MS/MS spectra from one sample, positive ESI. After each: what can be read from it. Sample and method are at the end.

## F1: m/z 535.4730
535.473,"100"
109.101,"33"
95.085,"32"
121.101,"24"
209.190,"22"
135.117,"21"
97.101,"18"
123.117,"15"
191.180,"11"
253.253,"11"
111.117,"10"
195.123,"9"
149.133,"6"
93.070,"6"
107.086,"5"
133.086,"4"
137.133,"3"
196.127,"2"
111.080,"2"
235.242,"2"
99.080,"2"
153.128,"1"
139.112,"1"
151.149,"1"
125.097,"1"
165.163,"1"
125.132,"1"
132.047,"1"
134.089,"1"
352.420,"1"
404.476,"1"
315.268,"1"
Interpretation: Ion formula probably C34H63O4+. Retention 17.9 min.
Peaks: m/z 93.070 C7H9+; m/z 95.085 C7H11+; m/z 97.101 C7H13+; m/z 99.080 C6H11O+; m/z 107.086 C8H11+; m/z 109.101 C8H13+; m/z 111.080 C7H11O+; m/z 111.117 C8H15+; m/z 121.101 C9H13+; m/z 123.117 C9H15+; m/z 135.117 C10H15+; m/z 137.133 C10H17+; m/z 139.112 C9H15O+; m/z 149.133 C11H17+; m/z 151.149 C11H19+; m/z 153.128 C10H17O+; m/z 191.180 C14H23+; m/z 209.190 C14H25O+; m/z 235.242 C17H31+; m/z 253.253 C17H33O+; m/z 535.473 precursor

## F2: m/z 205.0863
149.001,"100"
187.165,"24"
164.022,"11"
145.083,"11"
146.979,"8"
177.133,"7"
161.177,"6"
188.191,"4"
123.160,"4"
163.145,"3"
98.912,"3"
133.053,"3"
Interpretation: Ion formula probably C12H13O3+. This scan alone may not settle the call. Much of the strong signal is not assigned to this ion. Retention 17.8 min.

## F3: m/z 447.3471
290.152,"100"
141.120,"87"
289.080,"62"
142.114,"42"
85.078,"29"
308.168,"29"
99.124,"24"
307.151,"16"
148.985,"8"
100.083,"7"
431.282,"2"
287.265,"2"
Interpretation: Ion formula probably C28H47O4+. Much of the strong signal is not assigned to this ion. Retention 16.9 min.

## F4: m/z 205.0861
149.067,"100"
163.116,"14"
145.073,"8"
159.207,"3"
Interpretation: Ion formula C12H13O3+; adduct and structure open. This scan alone may not settle the call. Much of the strong signal is not assigned to this ion. Retention 18.4 min.

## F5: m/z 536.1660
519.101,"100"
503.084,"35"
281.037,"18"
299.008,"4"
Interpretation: Likely siloxane background ion. This scan alone may not settle the call. Retention 18.7 min.

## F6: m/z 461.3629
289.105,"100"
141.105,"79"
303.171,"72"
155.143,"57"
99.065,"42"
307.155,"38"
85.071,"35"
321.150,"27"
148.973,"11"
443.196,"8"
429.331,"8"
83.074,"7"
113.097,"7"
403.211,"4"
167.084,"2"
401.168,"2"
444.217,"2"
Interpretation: Ion formula probably C29H49O4+. This scan alone may not settle the call. Much of the strong signal is not assigned to this ion. Retention 17.8 min.

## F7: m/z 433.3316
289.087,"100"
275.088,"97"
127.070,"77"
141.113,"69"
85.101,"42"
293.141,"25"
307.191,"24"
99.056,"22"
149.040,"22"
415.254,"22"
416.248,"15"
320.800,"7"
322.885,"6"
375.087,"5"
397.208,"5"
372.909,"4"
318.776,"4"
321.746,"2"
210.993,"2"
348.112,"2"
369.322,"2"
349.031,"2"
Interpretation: By mass alone: 99.056 C4H7N2O+, 85.101 C6H13+. Retention 17.9 min.

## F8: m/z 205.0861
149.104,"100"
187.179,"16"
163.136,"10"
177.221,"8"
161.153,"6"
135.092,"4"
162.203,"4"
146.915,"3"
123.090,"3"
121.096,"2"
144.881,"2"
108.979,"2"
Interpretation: Ion formula probably C12H13O3+. This scan alone may not settle the call. Much of the strong signal is not assigned to this ion. Retention 17.4 min.

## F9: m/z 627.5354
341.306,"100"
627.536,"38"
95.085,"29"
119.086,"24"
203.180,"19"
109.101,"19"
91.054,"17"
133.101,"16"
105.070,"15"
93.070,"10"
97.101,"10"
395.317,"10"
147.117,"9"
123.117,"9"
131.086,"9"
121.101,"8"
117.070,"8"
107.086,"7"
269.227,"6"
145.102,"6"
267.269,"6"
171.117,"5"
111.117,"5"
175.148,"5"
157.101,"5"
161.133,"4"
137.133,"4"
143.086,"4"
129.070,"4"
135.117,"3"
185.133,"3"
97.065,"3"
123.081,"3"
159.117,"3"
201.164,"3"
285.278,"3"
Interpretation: Ion formula probably C41H71O4+. Retention 16.9 min.
Peaks: m/z 91.054 C7H7+; m/z 93.070 C7H9+; m/z 95.085 C7H11+; m/z 97.101 C7H13+; m/z 105.070 C8H9+; m/z 107.086 C8H11+; m/z 109.101 C8H13+; m/z 111.117 C8H15+; m/z 117.070 C9H9+; m/z 119.086 C9H11+; m/z 121.101 C9H13+; m/z 123.117 C9H15+; m/z 131.086 C10H11+; m/z 133.101 C10H13+; m/z 137.133 C10H17+; m/z 143.086 C11H11+; m/z 145.102 C11H13+; m/z 147.117 C11H15+; m/z 157.101 C12H13+; m/z 161.133 C12H17+; m/z 171.117 C13H15+; m/z 175.148 C13H19+; m/z 203.180 C15H23+; m/z 267.269 C18H35O+; m/z 269.227 C20H29+; m/z 341.306 C21H41O3+; m/z 395.317 C24H43O4+; m/z 627.536 precursor

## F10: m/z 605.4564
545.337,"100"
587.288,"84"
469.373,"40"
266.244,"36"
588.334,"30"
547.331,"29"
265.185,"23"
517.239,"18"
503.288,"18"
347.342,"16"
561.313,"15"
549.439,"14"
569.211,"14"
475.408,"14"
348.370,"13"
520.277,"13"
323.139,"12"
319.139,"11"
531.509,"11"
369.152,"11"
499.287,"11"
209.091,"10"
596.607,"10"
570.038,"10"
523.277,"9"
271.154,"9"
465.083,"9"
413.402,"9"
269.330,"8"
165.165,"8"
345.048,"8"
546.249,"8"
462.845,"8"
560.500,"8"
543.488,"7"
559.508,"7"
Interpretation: Ion formula probably C40H61O4+. This scan alone may not settle the call. Retention 16.9 min.

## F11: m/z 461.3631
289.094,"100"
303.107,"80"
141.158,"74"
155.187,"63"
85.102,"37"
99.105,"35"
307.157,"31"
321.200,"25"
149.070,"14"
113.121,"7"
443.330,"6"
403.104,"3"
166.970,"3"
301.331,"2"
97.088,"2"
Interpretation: Ion formula probably C29H49O4+. This scan alone may not settle the call. Much of the strong signal is not assigned to this ion. Retention 17.2 min.

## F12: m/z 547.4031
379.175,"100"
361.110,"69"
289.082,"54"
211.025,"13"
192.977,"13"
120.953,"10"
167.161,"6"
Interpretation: Ion formula probably C30H59O6S+. This scan alone may not settle the call. Much of the strong signal is not assigned to this ion. Retention 16.8 min.

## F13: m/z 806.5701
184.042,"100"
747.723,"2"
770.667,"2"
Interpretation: Ion formula probably C46H81NO8P+. Retention 18.2 min.

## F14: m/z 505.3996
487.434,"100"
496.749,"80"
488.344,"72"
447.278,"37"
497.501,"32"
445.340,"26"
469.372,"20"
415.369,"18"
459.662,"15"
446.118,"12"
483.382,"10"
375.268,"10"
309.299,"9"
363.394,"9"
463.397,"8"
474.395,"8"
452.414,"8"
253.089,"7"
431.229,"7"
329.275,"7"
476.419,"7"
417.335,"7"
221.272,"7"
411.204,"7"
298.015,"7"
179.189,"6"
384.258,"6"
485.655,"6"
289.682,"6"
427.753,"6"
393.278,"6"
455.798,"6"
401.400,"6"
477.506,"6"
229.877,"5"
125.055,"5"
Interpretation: Ion formula probably C30H53N2O4+. This scan alone may not settle the call. Retention 18.2 min.

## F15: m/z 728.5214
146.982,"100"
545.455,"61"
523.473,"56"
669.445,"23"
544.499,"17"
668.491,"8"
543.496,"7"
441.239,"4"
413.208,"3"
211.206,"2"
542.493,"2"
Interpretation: C38H76NNaO8P+; most likely C38H76NO8P as [M+Na]+. No structure assigned. Class: Glycerophospholipids. Retention 18.0 min.
Peaks: m/z 146.982 C2H5NaO4P+; m/z 441.239 C21H39NaO6P+; m/z 523.473 C33H63O4+; m/z 669.445 C35H67NaO8P+

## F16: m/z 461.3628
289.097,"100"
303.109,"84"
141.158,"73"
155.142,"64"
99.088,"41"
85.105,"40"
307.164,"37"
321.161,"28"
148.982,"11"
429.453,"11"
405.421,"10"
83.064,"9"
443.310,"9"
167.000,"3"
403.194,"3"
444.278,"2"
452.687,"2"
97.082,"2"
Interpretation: Ion formula C29H49O4+; adduct and structure open. This scan alone may not settle the call. Much of the strong signal is not assigned to this ion. Retention 18.2 min.

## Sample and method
Organism: Homo sapiens
Mass spectrometer: LTQ Velos ETD
Preparation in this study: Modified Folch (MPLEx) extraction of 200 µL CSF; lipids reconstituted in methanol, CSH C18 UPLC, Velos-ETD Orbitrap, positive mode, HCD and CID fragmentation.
Run details: clinical group: reference population (no known metabolic disease); material: cerebrospinal fluid; method: lipidomics LC-MS/MS positive mode
Study: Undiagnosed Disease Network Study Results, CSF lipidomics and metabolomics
